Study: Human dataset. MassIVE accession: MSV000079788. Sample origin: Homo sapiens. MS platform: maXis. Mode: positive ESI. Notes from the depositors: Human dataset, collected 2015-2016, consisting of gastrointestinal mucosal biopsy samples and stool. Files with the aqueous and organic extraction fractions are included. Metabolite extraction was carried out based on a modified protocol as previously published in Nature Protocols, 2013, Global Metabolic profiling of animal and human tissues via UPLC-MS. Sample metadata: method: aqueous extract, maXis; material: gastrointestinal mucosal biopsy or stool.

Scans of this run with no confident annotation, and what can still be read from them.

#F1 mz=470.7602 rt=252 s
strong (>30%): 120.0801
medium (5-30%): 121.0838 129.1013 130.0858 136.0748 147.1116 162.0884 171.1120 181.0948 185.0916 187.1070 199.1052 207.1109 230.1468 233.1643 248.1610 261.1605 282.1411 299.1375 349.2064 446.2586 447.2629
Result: Low-mass fragments fit 147.1116 C6H15N2O2+. No formula scored well. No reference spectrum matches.

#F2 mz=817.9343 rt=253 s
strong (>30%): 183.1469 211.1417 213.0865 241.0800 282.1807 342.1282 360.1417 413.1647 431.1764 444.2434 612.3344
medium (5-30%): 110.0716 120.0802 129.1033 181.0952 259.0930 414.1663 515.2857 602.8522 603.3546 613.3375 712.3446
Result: No formula scored well. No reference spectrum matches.

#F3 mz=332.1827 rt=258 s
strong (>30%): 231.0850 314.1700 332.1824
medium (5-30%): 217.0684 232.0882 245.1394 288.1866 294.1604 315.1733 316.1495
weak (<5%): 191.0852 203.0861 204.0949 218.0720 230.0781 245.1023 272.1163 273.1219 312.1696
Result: Precursor loses H2O to 314.1700. Ranked ion formulas (unconfirmed): C17H27NNaO4+ (59% of fragment height). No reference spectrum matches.

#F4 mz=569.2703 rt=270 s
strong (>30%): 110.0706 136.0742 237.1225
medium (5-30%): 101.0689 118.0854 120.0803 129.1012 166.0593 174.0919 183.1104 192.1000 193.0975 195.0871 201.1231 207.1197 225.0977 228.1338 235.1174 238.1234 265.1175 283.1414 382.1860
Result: Low-mass fragments fit 118.0854 C5H12NO2+. No formula scored well. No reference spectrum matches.

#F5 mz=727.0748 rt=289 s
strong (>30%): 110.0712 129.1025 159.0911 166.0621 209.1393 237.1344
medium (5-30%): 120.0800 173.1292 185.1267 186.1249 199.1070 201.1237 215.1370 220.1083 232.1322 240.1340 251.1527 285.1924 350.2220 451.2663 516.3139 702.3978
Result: No formula scored well. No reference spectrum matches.

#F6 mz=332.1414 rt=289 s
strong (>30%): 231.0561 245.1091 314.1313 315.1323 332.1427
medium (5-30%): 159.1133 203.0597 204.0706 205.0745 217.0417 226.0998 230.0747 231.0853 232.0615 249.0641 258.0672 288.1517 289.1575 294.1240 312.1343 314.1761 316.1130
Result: Precursor loses H2O to 314.1313, CO2 to 288.1517. Ranked ion formulas (unconfirmed): C17H22N3O2S+ (62% of fragment height); C11H23N3NaO7+ (59% of fragment height). The first would be C17H21N3O2S as [M+H]+. Under C17H22N3O2S+: peaks explained: 314.1313 C17H20N3OS+, 294.1240 C14H20N3O2S+, 288.1517 C16H22N3S+, 258.0672 C13H12N3OS+, 245.1091 C14H17N2S+, 231.0561 C12H11N2OS+, 226.0998 C10H16N3OS+, 217.0417 C11H9N2OS+. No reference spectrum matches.

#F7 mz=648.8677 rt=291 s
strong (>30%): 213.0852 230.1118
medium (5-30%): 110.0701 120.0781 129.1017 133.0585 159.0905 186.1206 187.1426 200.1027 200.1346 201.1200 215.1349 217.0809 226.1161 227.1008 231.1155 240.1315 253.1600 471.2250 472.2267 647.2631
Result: Low-mass fragments fit 159.0905 C10H11N2+, 110.0701 C5H8N3+. No formula scored well. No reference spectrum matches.

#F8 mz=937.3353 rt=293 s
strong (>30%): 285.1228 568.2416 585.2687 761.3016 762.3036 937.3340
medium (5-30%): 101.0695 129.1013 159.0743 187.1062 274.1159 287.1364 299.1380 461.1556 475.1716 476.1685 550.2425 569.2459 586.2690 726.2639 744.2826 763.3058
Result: Best ion formula, uncertain: C45H53N4O18+. Class: Tetrapyrroles and derivatives.
Fragment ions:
- 101.0695: C4H9N2O+
- 187.1062: C8H15N2O3+
- 274.1159: C14H16N3O3+
- 285.1228: C16H17N2O3+
- 287.1364: C16H19N2O3+
- 299.1380: C17H19N2O3+
- 937.3340: precursor
Ranked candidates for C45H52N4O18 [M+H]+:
- Bilirubin diglucuronide, C=CC1=C(C)C(=Cc2[nH]c(Cc3[nH]c(C=C4NC(=O)C(C)=C4C=C)c(C)c3CCC(=O)OC3OC(C(=O)O)C(O)C(O)C3O)c(CCC(=O)OC3OC(C(=O)O)C(O)C(O)C3O)c2C)NC1=O 37%
- other 63%

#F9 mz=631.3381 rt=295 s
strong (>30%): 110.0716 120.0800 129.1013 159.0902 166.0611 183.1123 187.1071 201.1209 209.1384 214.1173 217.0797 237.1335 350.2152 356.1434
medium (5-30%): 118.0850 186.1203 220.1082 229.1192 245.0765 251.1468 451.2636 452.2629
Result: Low-mass fragments fit 118.0850 C5H12NO2+. No formula scored well. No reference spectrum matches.

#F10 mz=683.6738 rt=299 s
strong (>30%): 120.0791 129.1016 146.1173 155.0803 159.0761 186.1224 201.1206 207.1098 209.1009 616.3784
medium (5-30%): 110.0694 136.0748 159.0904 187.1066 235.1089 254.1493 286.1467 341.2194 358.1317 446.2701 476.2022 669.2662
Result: Low-mass fragments fit 159.0904 C10H11N2+, 146.1173 C7H16NO2+. No formula scored well. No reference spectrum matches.

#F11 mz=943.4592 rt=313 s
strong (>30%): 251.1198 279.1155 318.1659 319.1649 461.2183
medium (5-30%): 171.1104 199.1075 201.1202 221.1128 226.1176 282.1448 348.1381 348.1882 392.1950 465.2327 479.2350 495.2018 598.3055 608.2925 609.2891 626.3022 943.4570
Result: Best ion formula, uncertain: C45H67N8O12S+.
Fragment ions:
- 226.1176: C10H16N3O3+
- 943.4570: precursor

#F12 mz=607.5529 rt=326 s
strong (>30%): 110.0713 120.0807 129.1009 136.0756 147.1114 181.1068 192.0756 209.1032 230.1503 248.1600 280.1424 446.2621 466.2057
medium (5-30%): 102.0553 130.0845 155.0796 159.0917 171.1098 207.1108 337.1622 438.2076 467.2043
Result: Low-mass fragments fit 147.1114 C6H15N2O2+, 136.0756 C8H10NO+, 102.0553 C4H8NO2+. No formula scored well. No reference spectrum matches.

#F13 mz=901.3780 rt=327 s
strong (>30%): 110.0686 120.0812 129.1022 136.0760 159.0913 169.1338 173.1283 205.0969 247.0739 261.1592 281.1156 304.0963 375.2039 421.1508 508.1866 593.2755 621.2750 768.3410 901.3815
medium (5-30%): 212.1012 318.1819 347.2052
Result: Low-mass fragments fit 169.1338 C9H17N2O+, 136.0760 C8H10NO+. No formula scored well. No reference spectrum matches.

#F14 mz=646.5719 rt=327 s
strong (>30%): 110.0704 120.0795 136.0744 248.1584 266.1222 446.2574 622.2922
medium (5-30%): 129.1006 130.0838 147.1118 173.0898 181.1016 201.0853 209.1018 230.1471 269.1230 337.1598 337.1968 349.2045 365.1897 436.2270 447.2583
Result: No formula scored well. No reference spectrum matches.

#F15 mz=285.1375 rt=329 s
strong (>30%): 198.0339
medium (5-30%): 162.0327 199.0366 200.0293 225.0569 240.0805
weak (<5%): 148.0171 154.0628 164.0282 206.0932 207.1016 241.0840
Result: Ranked ion formulas (unconfirmed): C20H17N2+ (51% of fragment height). The first would be C20H16N2 as [M+H]+. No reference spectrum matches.

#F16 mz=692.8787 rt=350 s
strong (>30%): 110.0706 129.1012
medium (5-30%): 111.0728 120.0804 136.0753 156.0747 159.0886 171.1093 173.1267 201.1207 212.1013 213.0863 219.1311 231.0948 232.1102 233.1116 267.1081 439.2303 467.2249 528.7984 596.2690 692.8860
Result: No formula scored well. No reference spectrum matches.

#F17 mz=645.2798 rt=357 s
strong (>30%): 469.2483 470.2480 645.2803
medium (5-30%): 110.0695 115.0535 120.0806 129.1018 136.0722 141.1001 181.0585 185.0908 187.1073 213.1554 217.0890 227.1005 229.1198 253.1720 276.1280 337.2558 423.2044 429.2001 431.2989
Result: Precursor loses C6H8O6 to 469.2483. Low-mass fragments fit 115.0535 C9H7+. No formula scored well. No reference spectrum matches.

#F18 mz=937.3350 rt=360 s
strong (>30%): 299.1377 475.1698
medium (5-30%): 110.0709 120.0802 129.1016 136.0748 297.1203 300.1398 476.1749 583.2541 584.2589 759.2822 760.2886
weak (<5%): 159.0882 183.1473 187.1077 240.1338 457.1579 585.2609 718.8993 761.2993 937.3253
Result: Tentatively Bilirubin diglucuronide, C=CC1=C(C)C(=Cc2[nH]c(Cc3[nH]c(C=C4NC(=O)C(C)=C4C=C)c(C)c3CCC(=O)OC3OC(C(=O)O)C(O)C(O)C3O)c(CCC(=O)OC3OC(C(=O)O)C(O)C(O)C3O)c2C)NC1=O or a related isomer (C45H52N4O18, [M+H]+).
Fragment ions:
- 110.0709: C5H8N3+
- 136.0748: C8H10NO+
- 183.1473: C10H19N2O+
- 187.1077: C8H15N2O3+
- 297.1203: C17H17N2O3+
- 299.1377: C17H19N2O3+
- 761.2993: C39H45N4O12+
- 937.3253: precursor
Ranked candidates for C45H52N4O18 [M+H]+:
- Bilirubin diglucuronide, C=CC1=C(C)C(=Cc2[nH]c(Cc3[nH]c(C=C4NC(=O)C(C)=C4C=C)c(C)c3CCC(=O)OC3OC(C(=O)O)C(O)C(O)C3O)c(CCC(=O)OC3OC(C(=O)O)C(O)C(O)C3O)c2C)NC1=O 15%
- C=CC1=C(C)C(OC(=O)C2OC(O)C(O)C(O)C2O)=NC1=Cc1[nH]c(Cc2[nH]c(C=C3N=C(OC(=O)C4OC(O)C(O)C(O)C4O)C(C=C)=C3C)c(C)c2CCC(=O)O)c(CCC(=O)O)c1C 4%
- other 81%

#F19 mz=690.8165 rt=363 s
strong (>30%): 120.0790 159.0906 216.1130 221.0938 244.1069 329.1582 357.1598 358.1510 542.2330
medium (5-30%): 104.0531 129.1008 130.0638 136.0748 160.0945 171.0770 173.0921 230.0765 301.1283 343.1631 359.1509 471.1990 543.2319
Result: Low-mass fragments fit 159.0906 C10H11N2+. No formula scored well. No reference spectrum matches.

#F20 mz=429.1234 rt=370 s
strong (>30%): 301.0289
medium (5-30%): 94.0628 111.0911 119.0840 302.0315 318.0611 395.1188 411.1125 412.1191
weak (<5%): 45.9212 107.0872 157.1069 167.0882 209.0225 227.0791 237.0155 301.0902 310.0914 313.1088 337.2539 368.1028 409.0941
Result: Likely formula C17H18F6N2O4 ([M+H]+, ion C17H19F6N2O4+).
Fragment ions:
- 111.0911: C6H11N2+
- 119.0840: C9H11+
- 411.1125: C17H17F6N2O3+ loss of H2O
Ranked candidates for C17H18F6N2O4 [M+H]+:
- O=C(NCC1(O)C=CNCC1)c1cc(OCC(F)(F)F)ccc1OCC(F)(F)F (in silico) 7%
- O=C(NC1CCCCC1=NO)c1cc(OCC(F)(F)F)ccc1OCC(F)(F)F (in silico) 5%
- O=C(NCC1CCCC=[N+]1[O-])c1cc(OCC(F)(F)F)ccc1OCC(F)(F)F (in silico) 5%
- other 83%

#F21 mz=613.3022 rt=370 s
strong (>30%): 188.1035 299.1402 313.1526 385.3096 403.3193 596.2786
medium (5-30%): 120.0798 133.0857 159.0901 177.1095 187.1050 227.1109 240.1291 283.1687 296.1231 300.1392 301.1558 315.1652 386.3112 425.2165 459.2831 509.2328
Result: Best ion formula, uncertain: C35H41N4O6+.
Fragment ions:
- 159.0901: C10H11N2+
- 283.1687: C19H23O2+
- 296.1231: C13H18N3O5+
- 300.1392: C12H20N4O5+•
- 313.1526: C18H21N2O3+
- 315.1652: C13H23N4O5+
- 425.2165: C23H29N4O4+
Ranked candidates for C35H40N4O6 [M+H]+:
- C=CC1=C(C)C(=Cc2[nH]c(Cc3[nH]c(C=C4NC(=O)C(C)=C4C=C)c(C)c3CCC(=O)OC)c(CCC(=O)OC)c2C)NC1=O 23%
- C=CC1=C(C)C(=O)NC1=Cc1[nH]c(Cc2[nH]c(C=C3NC(=O)C(C)=C3C=C)c(C)c2CC(C)C(=O)O)c(CC(C)C(=O)O)c1C 3%
- other 74%

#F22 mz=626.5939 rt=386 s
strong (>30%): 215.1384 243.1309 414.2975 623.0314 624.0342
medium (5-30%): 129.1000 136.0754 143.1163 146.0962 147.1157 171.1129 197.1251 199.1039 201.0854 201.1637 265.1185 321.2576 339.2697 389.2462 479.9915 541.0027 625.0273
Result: Low-mass fragments fit 147.1157 C11H15+, 146.0962 C10H12N+. No formula scored well. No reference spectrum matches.
